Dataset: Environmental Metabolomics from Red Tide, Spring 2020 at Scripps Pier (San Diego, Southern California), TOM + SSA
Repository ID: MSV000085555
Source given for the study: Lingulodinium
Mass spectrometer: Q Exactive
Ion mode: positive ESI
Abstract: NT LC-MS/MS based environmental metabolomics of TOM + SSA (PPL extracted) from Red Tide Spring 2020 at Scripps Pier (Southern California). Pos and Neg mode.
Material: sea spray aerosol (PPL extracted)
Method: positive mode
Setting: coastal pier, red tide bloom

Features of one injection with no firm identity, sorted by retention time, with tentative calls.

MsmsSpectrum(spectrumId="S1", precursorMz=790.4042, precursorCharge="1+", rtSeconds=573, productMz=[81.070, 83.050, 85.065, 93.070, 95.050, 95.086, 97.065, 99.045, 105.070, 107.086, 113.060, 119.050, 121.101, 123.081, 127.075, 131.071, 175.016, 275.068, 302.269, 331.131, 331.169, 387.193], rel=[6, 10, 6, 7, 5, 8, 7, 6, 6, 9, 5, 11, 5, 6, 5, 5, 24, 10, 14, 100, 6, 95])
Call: Low-mass fragments fit 131.071 C6H11O3+, 107.086 C8H11+, 105.070 C8H9+, 99.045 C5H7O2+, 97.065 C6H9O+, 95.086 C7H11+, 95.050 C6H7O+, 93.070 C7H9+, 85.065 C5H9O+, 83.050 C5H7O+, 81.070 C6H9+.

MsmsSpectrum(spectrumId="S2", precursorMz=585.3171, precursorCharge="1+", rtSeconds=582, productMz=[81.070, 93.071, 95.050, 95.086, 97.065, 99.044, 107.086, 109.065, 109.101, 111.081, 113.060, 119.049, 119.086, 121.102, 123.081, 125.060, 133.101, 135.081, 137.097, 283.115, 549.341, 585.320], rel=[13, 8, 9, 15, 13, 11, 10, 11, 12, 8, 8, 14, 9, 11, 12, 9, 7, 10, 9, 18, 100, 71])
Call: Neutral losses: HCl to 549.341. Low-mass fragments fit 137.097 C9H13O+, 133.101 C10H13+, 125.060 C7H9O2+, 119.086 C9H11+, 113.060 C6H9O2+, 111.081 C7H11O+, 109.101 C8H13+, 109.065 C7H9O+, 107.086 C8H11+, 99.044 C5H7O2+, 97.065 C6H9O+, 95.086 C7H11+, 95.050 C6H7O+, 93.071 C7H9+, 81.070 C6H9+.

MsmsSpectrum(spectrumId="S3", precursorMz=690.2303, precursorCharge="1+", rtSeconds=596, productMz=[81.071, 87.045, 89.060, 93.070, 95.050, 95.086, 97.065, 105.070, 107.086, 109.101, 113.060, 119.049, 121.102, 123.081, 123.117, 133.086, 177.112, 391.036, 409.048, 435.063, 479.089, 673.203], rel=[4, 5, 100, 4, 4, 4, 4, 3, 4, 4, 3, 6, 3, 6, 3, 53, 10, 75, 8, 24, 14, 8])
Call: Low-mass fragments fit 133.086 C6H13O3+, 89.060 C4H9O2+, 87.045 C4H7O2+.

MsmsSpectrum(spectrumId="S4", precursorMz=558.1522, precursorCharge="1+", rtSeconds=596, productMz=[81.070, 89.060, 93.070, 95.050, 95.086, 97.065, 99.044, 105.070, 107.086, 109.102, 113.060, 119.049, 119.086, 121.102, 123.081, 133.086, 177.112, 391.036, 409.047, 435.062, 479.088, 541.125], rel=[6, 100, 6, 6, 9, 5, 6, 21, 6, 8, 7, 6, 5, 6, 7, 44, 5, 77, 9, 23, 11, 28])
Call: Low-mass fragments fit 133.086 C6H13O3+, 119.086 C9H11+, 113.060 C6H9O2+, 109.102 C8H13+, 107.086 C8H11+, 105.070 C8H9+, 99.044 C5H7O2+, 97.065 C6H9O+, 95.086 C7H11+, 95.050 C6H7O+, 93.070 C7H9+, 89.060 C4H9O2+, 81.070 C6H9+.

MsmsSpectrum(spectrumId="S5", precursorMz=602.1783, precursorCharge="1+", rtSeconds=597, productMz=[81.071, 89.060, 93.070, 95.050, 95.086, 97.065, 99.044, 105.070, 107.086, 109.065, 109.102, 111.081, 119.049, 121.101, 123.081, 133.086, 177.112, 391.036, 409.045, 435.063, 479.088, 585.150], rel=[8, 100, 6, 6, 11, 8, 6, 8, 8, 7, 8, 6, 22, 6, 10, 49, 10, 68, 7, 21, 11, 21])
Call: Low-mass fragments fit 133.086 C6H13O3+, 111.081 C7H11O+, 109.102 C8H13+, 109.065 C7H9O+, 107.086 C8H11+, 105.070 C8H9+, 99.044 C5H7O2+, 97.065 C6H9O+, 95.086 C7H11+, 95.050 C6H7O+, 93.070 C7H9+, 89.060 C4H9O2+, 81.071 C6H9+.

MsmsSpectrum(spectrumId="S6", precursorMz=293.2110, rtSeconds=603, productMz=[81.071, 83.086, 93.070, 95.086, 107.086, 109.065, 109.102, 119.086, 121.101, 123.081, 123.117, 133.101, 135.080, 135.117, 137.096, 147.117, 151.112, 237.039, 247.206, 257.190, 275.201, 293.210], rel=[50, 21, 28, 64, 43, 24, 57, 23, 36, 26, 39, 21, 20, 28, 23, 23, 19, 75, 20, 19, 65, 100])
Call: Neutral losses: H2O to 275.201, 2 H2O to 257.190, CH2O2 to 247.206. Low-mass fragments fit 147.117 C11H15+, 135.117 C10H15+, 133.101 C10H13+, 123.117 C9H15+, 119.086 C9H11+, 109.102 C8H13+, 109.065 C7H9O+, 107.086 C8H11+, 95.086 C7H11+, 93.070 C7H9+, 83.086 C6H11+, 81.071 C6H9+.

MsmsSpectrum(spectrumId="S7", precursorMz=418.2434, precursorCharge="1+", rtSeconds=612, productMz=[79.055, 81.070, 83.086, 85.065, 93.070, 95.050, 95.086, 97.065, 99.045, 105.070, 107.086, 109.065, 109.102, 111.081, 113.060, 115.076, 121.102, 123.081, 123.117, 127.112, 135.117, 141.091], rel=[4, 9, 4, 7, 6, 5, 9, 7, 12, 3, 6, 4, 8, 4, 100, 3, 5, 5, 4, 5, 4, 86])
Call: Best ion formula, uncertain: C20H36NO8+. (p = 0.84).
Assigned peaks: 81.070 C6H9+; 85.065 C5H9O+; 93.070 C7H9+; 95.050 C6H7O+; 95.086 C7H11+; 97.065 C6H9O+; 99.045 C5H7O2+; 107.086 C8H11+; 109.102 C8H13+; 113.060 C6H9O2+; 123.117 C9H15+; 127.112 C8H15O+; 141.091 C8H13O2+

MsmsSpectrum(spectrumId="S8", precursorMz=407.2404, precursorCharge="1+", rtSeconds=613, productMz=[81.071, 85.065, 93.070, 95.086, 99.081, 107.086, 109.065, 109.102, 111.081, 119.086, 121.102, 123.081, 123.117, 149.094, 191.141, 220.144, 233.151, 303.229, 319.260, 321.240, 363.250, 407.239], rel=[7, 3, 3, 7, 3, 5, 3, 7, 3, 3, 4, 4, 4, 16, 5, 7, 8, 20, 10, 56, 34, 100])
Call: Neutral losses: C3H2O3 to 321.240. Low-mass fragments fit 123.117 C9H15+, 119.086 C9H11+, 111.081 C7H11O+, 109.102 C8H13+, 109.065 C7H9O+, 107.086 C8H11+, 99.081 C6H11O+, 95.086 C7H11+, 93.070 C7H9+, 85.065 C5H9O+, 81.071 C6H9+. Ranked ion formulas (unconfirmed): C21H36NaO6+, score 0.16.

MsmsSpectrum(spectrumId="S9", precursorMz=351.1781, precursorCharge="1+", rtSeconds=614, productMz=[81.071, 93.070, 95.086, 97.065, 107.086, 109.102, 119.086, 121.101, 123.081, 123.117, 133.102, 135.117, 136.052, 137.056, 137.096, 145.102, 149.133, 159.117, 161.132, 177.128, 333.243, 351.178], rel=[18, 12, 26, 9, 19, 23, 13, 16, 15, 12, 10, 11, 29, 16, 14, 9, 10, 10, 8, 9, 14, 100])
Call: Best ion formula, uncertain: C17H28NaO6+. This ion alone may not settle the call. (p = 0.62).
Assigned peaks: 81.071 C6H9+; 93.070 C7H9+; 95.086 C7H11+; 97.065 C6H9O+; 107.086 C8H11+; 109.102 C8H13+; 119.086 C9H11+; 123.117 C9H15+; 133.102 C10H13+; 135.117 C10H15+; 136.052 C8H8O2+•; 137.096 C9H13O+; 145.102 C11H13+; 149.133 C11H17+; 159.117 C12H15+ loss of C5H13NaO6; 161.132 C12H17+ loss of C5H11NaO6; 177.128 C12H17O+ loss of C5H11NaO5; 351.178 C17H28NaO6+ precursor

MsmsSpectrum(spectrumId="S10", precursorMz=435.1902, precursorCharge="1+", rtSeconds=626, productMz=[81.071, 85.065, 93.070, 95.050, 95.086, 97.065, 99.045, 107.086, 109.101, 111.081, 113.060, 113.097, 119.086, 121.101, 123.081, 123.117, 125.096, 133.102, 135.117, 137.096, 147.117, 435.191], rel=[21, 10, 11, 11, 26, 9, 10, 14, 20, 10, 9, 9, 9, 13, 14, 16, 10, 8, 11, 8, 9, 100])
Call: Ranked ion formulas (unconfirmed): C16H37O9P2+, score 0.51. If right, neutral C16H36O9P2, [M+H]+. If C16H37O9P2+: fragment formulas: 147.117 C11H15+, 137.096 C9H13O+, 135.117 C10H15+, 133.102 C10H13+, 125.096 C8H13O+, 123.117 C9H15+, 119.086 C9H11+, 113.097 C7H13O+, 113.060 C6H9O2+, 111.081 C7H11O+, 109.101 C8H13+, 107.086 C8H11+, 99.045 C5H7O2+, 97.065 C6H9O+, 95.086 C7H11+, 95.050 C6H7O+, 93.070 C7H9+, 85.065 C5H9O+, 81.071 C6H9+.

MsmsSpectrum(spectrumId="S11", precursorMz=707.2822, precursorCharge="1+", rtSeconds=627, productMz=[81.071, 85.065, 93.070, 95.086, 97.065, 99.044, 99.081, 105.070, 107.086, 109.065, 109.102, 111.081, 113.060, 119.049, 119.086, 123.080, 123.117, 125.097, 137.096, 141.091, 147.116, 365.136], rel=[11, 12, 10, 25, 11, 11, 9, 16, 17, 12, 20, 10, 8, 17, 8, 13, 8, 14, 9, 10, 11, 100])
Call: Best ion formula, uncertain: C40H44NaO10+. This ion alone may not settle the call. (p = 0.65).
Assigned peaks: 81.071 C6H9+; 85.065 C5H9O+; 93.070 C7H9+; 95.086 C7H11+; 97.065 C6H9O+; 99.044 C5H7O2+; 99.081 C6H11O+; 105.070 C8H9+; 107.086 C8H11+; 109.065 C7H9O+; 109.102 C8H13+; 111.081 C7H11O+; 113.060 C6H9O2+; 119.049 C8H7O+; 119.086 C9H11+; 123.117 C9H15+; 125.097 C8H13O+; 137.096 C9H13O+; 141.091 C8H13O2+

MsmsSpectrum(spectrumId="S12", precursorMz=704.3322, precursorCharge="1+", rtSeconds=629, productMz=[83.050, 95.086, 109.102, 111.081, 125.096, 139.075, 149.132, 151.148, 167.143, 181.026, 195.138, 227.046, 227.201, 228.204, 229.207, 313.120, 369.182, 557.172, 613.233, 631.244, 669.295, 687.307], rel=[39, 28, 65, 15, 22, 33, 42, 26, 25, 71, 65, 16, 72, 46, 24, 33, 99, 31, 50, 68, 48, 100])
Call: Neutral losses: NH3 to 687.307. Low-mass fragments fit 167.143 C11H19O+, 151.148 C11H19+, 149.132 C11H17+, 125.096 C8H13O+, 111.081 C7H11O+, 109.102 C8H13+, 95.086 C7H11+, 83.050 C5H7O+.

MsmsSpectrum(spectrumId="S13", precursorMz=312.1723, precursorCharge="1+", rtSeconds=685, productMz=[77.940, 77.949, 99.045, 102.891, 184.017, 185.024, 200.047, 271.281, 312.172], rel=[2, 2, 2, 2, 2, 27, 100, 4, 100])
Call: Best ion formula, uncertain: C17H27ClNO2+. (p = 0.52).
Assigned peaks: 185.024 C8H8ClNO2+•; 200.047 C9H11ClNO2+ loss of C8H16; 312.172 C17H27ClNO2+ precursor
Possible structures for C17H26ClNO2 [M+H]+ (probability): 2-ethylhexyl 2-chloro-6-propan-2-ylpyridine-4-carboxylate, CCCCC(CC)COC(=O)c1cc(Cl)nc(C(C)C)c1 0.19; octyl 2-chloro-6-propan-2-ylpyridine-4-carboxylate, CCCCCCCCOC(=O)c1cc(Cl)nc(C(C)C)c1 0.14; 2-ethylhexyl 3-chloro-4-(dimethylamino)benzoate, CCCCC(CC)COC(=O)c1ccc(N(C)C)c(Cl)c1 0.09; octan-2-yl 2-chloro-6-propan-2-ylpyridine-4-carboxylate, CCCCCCC(C)OC(=O)c1cc(Cl)nc(C(C)C)c1 0.05; not listed 0.53

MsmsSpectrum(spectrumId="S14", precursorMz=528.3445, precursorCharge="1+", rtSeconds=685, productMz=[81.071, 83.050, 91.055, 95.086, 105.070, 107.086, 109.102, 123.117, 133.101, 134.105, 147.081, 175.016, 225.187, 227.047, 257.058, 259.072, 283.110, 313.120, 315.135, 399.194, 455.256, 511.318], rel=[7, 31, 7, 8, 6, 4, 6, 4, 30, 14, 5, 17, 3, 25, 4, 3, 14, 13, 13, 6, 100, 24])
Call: Likely formula C28H47O6P ([M+NH4]+, ion C28H51NO6P+). (p = 0.88).
Assigned peaks: 81.071 C6H9+; 83.050 C5H7O+; 91.055 C7H7+; 95.086 C7H11+; 105.070 C8H9+; 109.102 C8H13+; 123.117 C9H15+; 133.101 C10H13+; 147.081 C10H11O+; 175.016 C6H8O4P+; 227.047 C10H12O4P+; 257.058 C11H14O5P+; 283.110 C14H20O4P+; 313.120 C15H22O5P+; 315.135 C15H24O5P+; 399.194 C20H32O6P+ loss of C8H19N; 455.256 C24H40O6P+ loss of C4H11N; 511.318 C28H48O6P+ loss of NH3

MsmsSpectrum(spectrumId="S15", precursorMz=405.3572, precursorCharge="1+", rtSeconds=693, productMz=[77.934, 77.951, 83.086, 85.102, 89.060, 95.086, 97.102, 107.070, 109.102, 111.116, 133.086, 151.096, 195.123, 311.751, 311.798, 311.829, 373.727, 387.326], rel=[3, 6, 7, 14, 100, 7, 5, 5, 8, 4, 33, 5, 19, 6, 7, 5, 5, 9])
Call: [M+H]+ of C23H48O5; a weak lead is 2-[2-[2-(2-pentadecoxyethoxy)ethoxy]ethoxy]ethanol, CCCCCCCCCCCCCCCOCCOCCOCCOCCO or something close to it. Class: Organooxygen compounds. (p = 0.68).
Assigned peaks: 83.086 C6H11+; 85.102 C6H13+; 95.086 C7H11+; 97.102 C7H13+; 107.070 C4H11O3+; 109.102 C8H13+; 111.116 C8H15+; 151.096 C6H15O4+; 195.123 C8H19O5+
Possible structures for C23H48O5 [M+H]+ (probability): 2-[2-[2-(2-pentadecoxyethoxy)ethoxy]ethoxy]ethanol, CCCCCCCCCCCCCCCOCCOCCOCCOCCO 0.68; not listed 0.32

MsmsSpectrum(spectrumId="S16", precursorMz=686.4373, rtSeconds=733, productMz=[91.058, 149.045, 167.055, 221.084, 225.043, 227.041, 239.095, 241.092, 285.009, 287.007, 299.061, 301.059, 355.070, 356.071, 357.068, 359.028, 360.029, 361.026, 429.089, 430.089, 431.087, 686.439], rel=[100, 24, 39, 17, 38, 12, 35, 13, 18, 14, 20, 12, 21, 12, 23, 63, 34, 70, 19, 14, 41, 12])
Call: Low-mass fragments fit 149.045 C5H9O5+.

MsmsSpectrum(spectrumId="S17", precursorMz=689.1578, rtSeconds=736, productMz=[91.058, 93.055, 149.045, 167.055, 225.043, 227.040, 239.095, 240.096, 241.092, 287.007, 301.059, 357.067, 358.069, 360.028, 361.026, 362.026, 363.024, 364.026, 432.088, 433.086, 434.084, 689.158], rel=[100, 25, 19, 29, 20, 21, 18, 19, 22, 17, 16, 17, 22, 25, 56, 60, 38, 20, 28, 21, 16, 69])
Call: Low-mass fragments fit 149.045 C5H9O5+, 93.055 C3H9O3+.
